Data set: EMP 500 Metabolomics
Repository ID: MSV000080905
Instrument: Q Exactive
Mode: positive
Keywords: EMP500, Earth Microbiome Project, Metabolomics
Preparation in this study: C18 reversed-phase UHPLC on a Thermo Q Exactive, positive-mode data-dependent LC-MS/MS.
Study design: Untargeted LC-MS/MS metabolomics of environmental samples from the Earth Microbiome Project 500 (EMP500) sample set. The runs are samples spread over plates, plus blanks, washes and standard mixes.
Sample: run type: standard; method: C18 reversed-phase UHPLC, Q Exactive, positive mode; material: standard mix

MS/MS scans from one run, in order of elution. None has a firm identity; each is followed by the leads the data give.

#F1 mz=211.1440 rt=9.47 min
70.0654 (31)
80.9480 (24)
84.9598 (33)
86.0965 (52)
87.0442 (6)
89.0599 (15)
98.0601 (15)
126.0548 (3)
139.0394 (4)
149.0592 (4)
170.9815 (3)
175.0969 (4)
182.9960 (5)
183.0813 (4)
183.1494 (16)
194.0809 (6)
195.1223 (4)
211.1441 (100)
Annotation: Tentatively Cyclo(proline-leucine), CC(C)CC1NC(=O)C2CCCN2C1=O or a related isomer (C11H18N2O2, [M+H]+). Class: Carboxylic acids and derivatives. Estimated probability 0.52.
Annotated peaks: 70.0654 C4H8N+; 86.0965 C5H12N+; 87.0442 C4H7O2+; 98.0601 C5H8NO+; 126.0548 C6H8NO2+ (loss of C5H11N); 183.1494 C10H19N2O+ (loss of CO); 211.1441 C11H19N2O2+ (precursor)
Candidates for C11H18N2O2 [M+H]+, with the chance of each: 0.25 Cyclo(proline-leucine), CC(C)CC1NC(=O)C2CCCN2C1=O; 0.75 not listed

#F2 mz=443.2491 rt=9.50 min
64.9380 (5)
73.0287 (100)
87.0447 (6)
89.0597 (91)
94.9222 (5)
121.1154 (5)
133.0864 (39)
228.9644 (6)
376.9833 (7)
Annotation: Likely formula C19H38O11 ([M+H]+, ion C19H39O11+). Estimated probability 0.76.
Annotated peaks: 73.0287 C3H5O2+; 87.0447 C4H7O2+; 89.0597 C4H9O2+; 133.0864 C6H13O3+
Candidates for C19H38O11 [M+H]+, with the chance of each: 0.17 O=COCCOCCOCCOCCOCCOCCOCCOCCOCCO (in silico); 0.05 O=C(O)CCOCCOCCOCCOCCOCCOCCOCCOCCO; 0.78 not listed

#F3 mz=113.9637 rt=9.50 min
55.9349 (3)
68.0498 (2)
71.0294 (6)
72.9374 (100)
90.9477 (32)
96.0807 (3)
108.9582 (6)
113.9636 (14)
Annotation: Likely iron adduct ion: FeC2H4NO+. Estimated probability 0.97.

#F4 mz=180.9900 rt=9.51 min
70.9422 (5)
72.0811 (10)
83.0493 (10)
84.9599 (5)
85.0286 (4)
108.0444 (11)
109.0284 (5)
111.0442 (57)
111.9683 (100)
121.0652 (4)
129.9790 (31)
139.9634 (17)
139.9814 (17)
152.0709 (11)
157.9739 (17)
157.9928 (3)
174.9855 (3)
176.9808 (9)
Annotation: Reads as inorganic or metal-containing ion. This scan alone may not settle the call. Estimated probability 0.76.
